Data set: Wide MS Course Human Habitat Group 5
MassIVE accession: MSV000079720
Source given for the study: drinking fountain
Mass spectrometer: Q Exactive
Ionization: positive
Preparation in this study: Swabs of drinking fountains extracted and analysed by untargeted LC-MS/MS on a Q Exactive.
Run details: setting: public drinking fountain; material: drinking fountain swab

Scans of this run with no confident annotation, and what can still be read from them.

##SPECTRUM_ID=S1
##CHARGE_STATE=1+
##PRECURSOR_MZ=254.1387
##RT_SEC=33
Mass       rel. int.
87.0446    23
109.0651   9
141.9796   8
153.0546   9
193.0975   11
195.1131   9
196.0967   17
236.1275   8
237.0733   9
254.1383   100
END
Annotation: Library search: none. Formula: undetermined. Neutral losses: H2O to 236.1275. By mass alone: 153.0546 C8H9O3+, 109.0651 C7H9O+, 87.0446 C4H7O2+.

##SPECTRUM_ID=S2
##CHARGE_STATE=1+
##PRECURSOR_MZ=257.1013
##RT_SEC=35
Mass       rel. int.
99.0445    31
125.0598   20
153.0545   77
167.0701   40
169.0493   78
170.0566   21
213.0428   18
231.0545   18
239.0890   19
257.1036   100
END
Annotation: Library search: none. Formula: undetermined. Neutral losses: C5H8O4 to 125.0598. By mass alone: 153.0545 C8H9O3+, 125.0598 C7H9O2+, 99.0445 C5H7O2+.

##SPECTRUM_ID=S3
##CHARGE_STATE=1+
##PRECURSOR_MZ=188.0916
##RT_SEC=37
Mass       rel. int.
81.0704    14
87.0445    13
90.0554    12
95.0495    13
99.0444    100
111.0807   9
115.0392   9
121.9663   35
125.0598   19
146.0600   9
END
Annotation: Tentatively 2-(4-oxopentanoylamino)propanoic acid, CC(=O)CCC(=O)NC(C)C(=O)O (C8H13NO4, [M+H]+). Confidence 0.56.
Candidates for C8H13NO4 [M+H]+, with the chance of each: 2-(4-oxopentanoylamino)propanoic acid, CC(=O)CCC(=O)NC(C)C(=O)O (0.56); other (0.44)
Peak formulas, by exact mass: 125.0598: C7H9O2+ loss of CH5NO2; 115.0392: C5H7O3+ loss of C3H7NO; 111.0807: C7H11O+ loss of CH3NO3; 99.0444: C5H7O2+ loss of C3H7NO2; 95.0495: C6H7O+ loss of C2H7NO3; 90.0554: C3H8NO2+ loss of C5H6O2; 87.0445: C4H7O2+; 81.0704: C6H9+

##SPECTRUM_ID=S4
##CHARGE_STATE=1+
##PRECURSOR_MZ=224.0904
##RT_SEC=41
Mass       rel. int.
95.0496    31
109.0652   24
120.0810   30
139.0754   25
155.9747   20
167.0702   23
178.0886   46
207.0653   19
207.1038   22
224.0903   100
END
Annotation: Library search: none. Formula: undetermined. By mass alone: 120.0810 C8H10N+, 109.0652 C7H9O+, 95.0496 C6H7O+. Often a marker: 120.0810 (phenylalanine immonium); isomers are possible.

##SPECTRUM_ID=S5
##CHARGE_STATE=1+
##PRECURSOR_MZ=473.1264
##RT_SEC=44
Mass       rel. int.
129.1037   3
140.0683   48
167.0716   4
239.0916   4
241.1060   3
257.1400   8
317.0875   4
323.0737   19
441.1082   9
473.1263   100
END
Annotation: Ion formula C18H26NaO13+; adduct and structure open. Another ion of the same compound would help confirm this.

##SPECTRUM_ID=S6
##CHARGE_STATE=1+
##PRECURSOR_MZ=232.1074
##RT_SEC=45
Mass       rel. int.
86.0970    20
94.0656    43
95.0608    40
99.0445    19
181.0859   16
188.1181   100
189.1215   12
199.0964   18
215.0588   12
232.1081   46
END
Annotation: Best ion formula, uncertain: C12H14N3O2+. This spectrum alone may not be enough to confirm it. Confidence 0.82.
Peak formulas, by exact mass: 232.1081: C12H14N3O2+ (precursor); 188.1181: C11H14N3+ loss of CO2; 99.0445: C5H7O2+; 95.0608: C5H7N2+; 94.0656: C6H8N+

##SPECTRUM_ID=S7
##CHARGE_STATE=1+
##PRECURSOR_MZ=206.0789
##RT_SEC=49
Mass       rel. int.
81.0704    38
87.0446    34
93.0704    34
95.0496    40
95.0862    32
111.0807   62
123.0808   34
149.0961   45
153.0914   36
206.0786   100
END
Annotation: Ion formula C9H13NNaO3+; adduct and structure open. Another ion of the same compound would help confirm this.

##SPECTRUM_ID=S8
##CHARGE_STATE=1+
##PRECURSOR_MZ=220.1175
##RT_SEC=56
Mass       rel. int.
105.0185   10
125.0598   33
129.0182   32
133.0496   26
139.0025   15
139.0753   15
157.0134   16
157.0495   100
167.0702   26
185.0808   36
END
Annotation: C9H18NO5+; most likely C9H14O5 as [M+NH4]+. No structure assigned. This scan alone may not settle the call. Confidence 0.90.
Peak formulas, by exact mass: 185.0808: C9H13O4+ loss of H2O + NH3; 167.0702: C9H11O3+ loss of 2 H2O + NH3; 157.0495: C7H9O4+ loss of C2H9NO; 139.0753: C8H11O2+ loss of CH7NO3; 133.0496: C5H9O4+ loss of C4H9NO; 125.0598: C7H9O2+ loss of C2H9NO3; 105.0185: C3H5O4+

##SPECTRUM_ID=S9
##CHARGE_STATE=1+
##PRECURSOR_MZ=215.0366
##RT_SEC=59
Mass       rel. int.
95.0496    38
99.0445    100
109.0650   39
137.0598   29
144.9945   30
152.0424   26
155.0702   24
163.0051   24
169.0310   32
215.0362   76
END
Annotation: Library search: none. Tentative formulas, best first: C9H11O4S+ 0.81. If right, neutral C9H10O4S, [M+H]+. Assuming C9H11O4S+: peaks explained: 169.0310 C8H9O2S+, 163.0051 C5H7O4S+, 155.0702 C8H11O3+, 144.9945 C5H5O3S+, 137.0598 C8H9O2+, 109.0650 C7H9O+, 99.0445 C5H7O2+, 95.0496 C6H7O+. Neutral losses: CH2O2 to 169.0310.

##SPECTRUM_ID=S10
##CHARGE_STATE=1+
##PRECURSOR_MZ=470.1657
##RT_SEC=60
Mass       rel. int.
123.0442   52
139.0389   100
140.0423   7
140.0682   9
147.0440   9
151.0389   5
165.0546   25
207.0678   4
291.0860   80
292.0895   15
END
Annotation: [M+NH4]+ of C21H24O11; a weak lead is Catechin 7-O-glucopyranoside, OCC1OC(Oc2cc(O)c3c(c2)OC(c2ccc(O)c(O)c2)C(O)C3)C(O)C(O)C1O or something close to it. Confidence 0.53.
Candidates for C21H24O11 [M+NH4]+, with the chance of each: Catechin 7-O-glucopyranoside, OCC1OC(Oc2cc(O)c3c(c2)OC(c2ccc(O)c(O)c2)C(O)C3)C(O)C(O)C1O (0.22); Catechin 3-O-glucose, OCC1OC(OC2Cc3c(O)cc(O)cc3OC2c2ccc(O)c(O)c2)C(O)C(O)C1O (0.11); Catechin-5-O-glucoside, OCC1OC(Oc2cc(O)cc3c2CC(O)C(c2ccc(O)c(O)c2)O3)C(O)C(O)C1O (0.10); Catechin 3'-glucoside, OCC1OC(Oc2cc(C3Oc4cc(O)cc(O)c4CC3O)ccc2O)C(O)C(O)C1O (0.04); Catechin 4'-O-glucopyranoside, OCC1OC(Oc2ccc(C3Oc4cc(O)cc(O)c4CC3O)cc2O)C(O)C(O)C1O (0.04); other (0.49)
Peak formulas, by exact mass: 291.0860: C15H15O6+; 165.0546: C9H9O3+; 151.0389: C8H7O3+; 147.0440: C9H7O2+; 139.0389: C7H7O3+; 123.0442: C7H7O2+

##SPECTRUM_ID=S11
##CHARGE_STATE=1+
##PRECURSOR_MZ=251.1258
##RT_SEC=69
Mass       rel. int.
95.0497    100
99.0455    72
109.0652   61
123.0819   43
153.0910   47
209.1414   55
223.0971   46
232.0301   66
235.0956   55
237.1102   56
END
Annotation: Best ion formula, uncertain: C12H20NaO4+. Another ion of the same compound would help confirm this.

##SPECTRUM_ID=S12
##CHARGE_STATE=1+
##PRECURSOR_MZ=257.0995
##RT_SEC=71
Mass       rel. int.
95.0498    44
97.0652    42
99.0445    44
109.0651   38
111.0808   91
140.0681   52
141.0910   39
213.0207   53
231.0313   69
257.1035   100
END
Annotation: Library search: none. Formula: undetermined. By mass alone: 141.0910 C8H13O2+, 111.0808 C7H11O+, 99.0445 C5H7O2+, 97.0652 C6H9O+, 95.0498 C6H7O+.

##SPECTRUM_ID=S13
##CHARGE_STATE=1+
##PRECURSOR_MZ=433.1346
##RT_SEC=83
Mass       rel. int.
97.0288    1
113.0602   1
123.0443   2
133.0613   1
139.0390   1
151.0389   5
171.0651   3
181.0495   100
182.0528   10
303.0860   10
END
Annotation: Ion formula C18H25O12+; adduct and structure open. This scan alone may not settle the call. Confidence 0.92.
Peak formulas, by exact mass: 303.0860: C16H15O6+; 181.0495: C9H9O4+; 151.0389: C8H7O3+

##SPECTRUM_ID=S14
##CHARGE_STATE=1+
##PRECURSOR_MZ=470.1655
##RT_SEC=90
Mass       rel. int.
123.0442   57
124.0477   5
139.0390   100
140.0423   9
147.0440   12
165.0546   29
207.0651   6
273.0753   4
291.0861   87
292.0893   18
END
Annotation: [M+NH4]+ of C21H24O11; a weak lead is Catechin 7-O-glucopyranoside, OCC1OC(Oc2cc(O)c3c(c2)OC(c2ccc(O)c(O)c2)C(O)C3)C(O)C(O)C1O or something close to it. Likely class: Flavonoids. Confidence 0.53.
Candidates for C21H24O11 [M+NH4]+, with the chance of each: Catechin 7-O-glucopyranoside, OCC1OC(Oc2cc(O)c3c(c2)OC(c2ccc(O)c(O)c2)C(O)C3)C(O)C(O)C1O (0.29); Catechin 3-O-glucose, OCC1OC(OC2Cc3c(O)cc(O)cc3OC2c2ccc(O)c(O)c2)C(O)C(O)C1O (0.11); Catechin-5-O-glucoside, OCC1OC(Oc2cc(O)cc3c2CC(O)C(c2ccc(O)c(O)c2)O3)C(O)C(O)C1O (0.10); Catechin 3'-glucoside, OCC1OC(Oc2cc(C3Oc4cc(O)cc(O)c4CC3O)ccc2O)C(O)C(O)C1O (0.04); Catechin 4'-O-glucopyranoside, OCC1OC(Oc2ccc(C3Oc4cc(O)cc(O)c4CC3O)cc2O)C(O)C(O)C1O (0.04); other (0.42)
Peak formulas, by exact mass: 291.0861: C15H15O6+; 273.0753: C15H13O5+; 207.0651: C11H11O4+; 165.0546: C9H9O3+; 147.0440: C9H7O2+; 139.0390: C7H7O3+; 123.0442: C7H7O2+

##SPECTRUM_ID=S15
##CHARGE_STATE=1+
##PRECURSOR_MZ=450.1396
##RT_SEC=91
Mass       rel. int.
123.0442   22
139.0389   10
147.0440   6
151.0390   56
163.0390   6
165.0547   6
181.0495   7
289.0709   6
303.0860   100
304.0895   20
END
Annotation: Best ion formula, uncertain: C21H24NO10+. Confidence 0.52.
Peak formulas, by exact mass: 303.0860: C16H15O6+; 289.0709: C15H13O6+; 181.0495: C9H9O4+; 165.0547: C9H9O3+; 163.0390: C9H7O3+; 151.0390: C8H7O3+; 147.0440: C9H7O2+; 139.0389: C7H7O3+; 123.0442: C7H7O2+
